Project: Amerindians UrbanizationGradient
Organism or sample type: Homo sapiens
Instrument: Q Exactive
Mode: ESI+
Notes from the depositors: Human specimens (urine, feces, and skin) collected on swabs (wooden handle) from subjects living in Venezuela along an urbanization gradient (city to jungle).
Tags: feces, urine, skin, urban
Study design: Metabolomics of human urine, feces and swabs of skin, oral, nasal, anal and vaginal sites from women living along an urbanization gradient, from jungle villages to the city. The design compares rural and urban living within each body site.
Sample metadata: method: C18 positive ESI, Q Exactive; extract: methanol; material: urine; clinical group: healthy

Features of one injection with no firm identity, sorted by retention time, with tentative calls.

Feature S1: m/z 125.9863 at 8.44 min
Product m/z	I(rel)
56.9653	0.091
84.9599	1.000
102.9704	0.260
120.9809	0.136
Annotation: Likely calcium adduct ion: CaC3H4NO2+. (p = 0.65)

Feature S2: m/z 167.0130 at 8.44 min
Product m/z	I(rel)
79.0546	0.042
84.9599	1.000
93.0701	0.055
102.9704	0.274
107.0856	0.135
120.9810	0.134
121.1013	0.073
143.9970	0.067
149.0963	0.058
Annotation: Likely inorganic or metal-containing ion. (p = 0.80)

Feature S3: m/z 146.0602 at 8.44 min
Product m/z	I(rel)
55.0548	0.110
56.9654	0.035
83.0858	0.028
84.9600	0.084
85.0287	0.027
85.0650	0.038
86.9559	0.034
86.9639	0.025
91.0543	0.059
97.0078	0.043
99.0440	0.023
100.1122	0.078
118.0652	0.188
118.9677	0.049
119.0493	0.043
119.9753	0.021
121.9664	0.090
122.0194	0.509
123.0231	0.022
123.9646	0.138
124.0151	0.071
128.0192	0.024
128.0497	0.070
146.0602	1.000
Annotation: Ion formula probably C9H8NO+.

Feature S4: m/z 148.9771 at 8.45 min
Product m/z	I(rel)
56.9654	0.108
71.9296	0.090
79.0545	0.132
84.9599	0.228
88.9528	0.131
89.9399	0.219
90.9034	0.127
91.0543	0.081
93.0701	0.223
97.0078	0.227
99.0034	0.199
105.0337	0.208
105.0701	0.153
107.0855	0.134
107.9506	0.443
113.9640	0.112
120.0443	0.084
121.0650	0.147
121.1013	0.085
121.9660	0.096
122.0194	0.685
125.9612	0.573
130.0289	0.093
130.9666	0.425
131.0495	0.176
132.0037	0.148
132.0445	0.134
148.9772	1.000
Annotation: Likely iron adduct ion: FeC2H7NO3+. (p = 0.97)

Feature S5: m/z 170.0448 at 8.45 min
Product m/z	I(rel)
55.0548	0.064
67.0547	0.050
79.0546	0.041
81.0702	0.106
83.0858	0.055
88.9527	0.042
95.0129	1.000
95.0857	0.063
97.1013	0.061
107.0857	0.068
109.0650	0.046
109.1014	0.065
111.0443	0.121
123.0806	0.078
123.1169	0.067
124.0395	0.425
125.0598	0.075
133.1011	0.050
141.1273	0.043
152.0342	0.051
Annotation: [M+H]+ of C7H7NO4; best candidate, uncertain: N-(2-furoyl)glycine, O=C(O)CNC(=O)c1ccco1. (p = 0.50).
Peaks:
55.0548 C4H7+
67.0547 C5H7+
79.0546 C6H7+ loss of CHNO4
95.0129 C5H3O2+ loss of C2H5NO2
111.0443 C6H7O2+ loss of CHNO2
124.0395 C6H6NO2+ loss of CH2O2
152.0342 C7H6NO3+ loss of H2O
Chance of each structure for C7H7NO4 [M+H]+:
N-(2-furoyl)glycine, O=C(O)CNC(=O)c1ccco1, p=0.50
not listed, p=0.50

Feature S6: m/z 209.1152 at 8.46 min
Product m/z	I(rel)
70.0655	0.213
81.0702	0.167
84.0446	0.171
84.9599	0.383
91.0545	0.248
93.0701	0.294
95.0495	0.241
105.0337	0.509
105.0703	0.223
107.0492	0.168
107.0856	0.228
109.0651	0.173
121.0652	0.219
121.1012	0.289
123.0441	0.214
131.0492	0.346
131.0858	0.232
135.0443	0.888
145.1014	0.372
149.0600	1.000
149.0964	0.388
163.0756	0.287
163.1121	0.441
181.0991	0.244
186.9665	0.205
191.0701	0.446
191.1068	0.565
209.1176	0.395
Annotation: Small ions: 81.0702 C6H9+, 70.0655 C4H8N+. Formula: undetermined. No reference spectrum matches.

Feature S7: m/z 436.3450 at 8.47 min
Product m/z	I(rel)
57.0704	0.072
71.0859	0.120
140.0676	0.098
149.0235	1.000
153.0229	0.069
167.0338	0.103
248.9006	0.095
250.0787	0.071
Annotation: C26H46NO4+; most likely C26H42O4 as [M+NH4]+. No structure assigned. Class: Benzene and substituted derivatives. (p = 0.91).
Peaks:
57.0704 C4H9+
71.0859 C5H11+
149.0235 C8H5O3+
167.0338 C8H7O4+
Chance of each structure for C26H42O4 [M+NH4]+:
Dinonyl phthalate, CCCCCCCCCOC(=O)c1ccccc1C(=O)OCCCCCCCCC, p=0.11
Octyl decyl phthalate, CCCCCCCCCCOC(=O)c1ccccc1C(=O)OCCCCCCCC, p=0.05
1-O-heptyl 2-O-undecyl benzene-1,2-dicarboxylate, CCCCCCCCCCCOC(=O)c1ccccc1C(=O)OCCCCCCC, p=0.04
bis(2-ethylheptyl) benzene-1,2-dicarboxylate, CCCCCC(CC)COC(=O)c1ccccc1C(=O)OCC(CC)CCCCC, p=0.03
not listed, p=0.77

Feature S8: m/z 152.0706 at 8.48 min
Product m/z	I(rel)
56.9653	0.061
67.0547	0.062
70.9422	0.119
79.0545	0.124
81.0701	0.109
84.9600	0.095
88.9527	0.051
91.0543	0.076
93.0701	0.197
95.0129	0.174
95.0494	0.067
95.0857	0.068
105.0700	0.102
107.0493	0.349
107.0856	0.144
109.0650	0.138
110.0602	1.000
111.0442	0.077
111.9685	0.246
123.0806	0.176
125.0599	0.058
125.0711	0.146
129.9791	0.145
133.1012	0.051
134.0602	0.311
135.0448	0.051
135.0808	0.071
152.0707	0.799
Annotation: C8H10NO2+; most likely C8H9NO2 as [M+H]+. No structure assigned. (p = 0.74).
Peaks:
67.0547 C5H7+ loss of C3H3NO2
79.0545 C6H7+ loss of C2H3NO2
81.0701 C6H9+ loss of C2HNO2
91.0543 C7H7+ loss of CH3NO2
93.0701 C7H9+ loss of CHNO2
95.0129 C5H3O2+ loss of C3H7N
95.0494 C6H7O+ loss of C2H3NO
107.0493 C7H7O+ loss of CH3NO
109.0650 C7H9O+ loss of HNCO
110.0602 C6H8NO+ loss of C2H2O
111.0442 C6H7O2+ loss of C2H3N
125.0599 C7H9O2+ loss of HCN
134.0602 C8H8NO+ loss of H2O
135.0448 C8H7O2+ loss of NH3
152.0707 precursor
Chance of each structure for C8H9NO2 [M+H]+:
Acetaminophen, CC(=O)Nc1ccc(O)cc1, p=0.12
1,2,3,6-Tetrahydrophthalimide, O=C1NC(=O)C2CC=CCC12, p=0.11
2-Acetamidophenol, CC(=O)Nc1ccccc1O, p=0.05
not listed, p=0.72
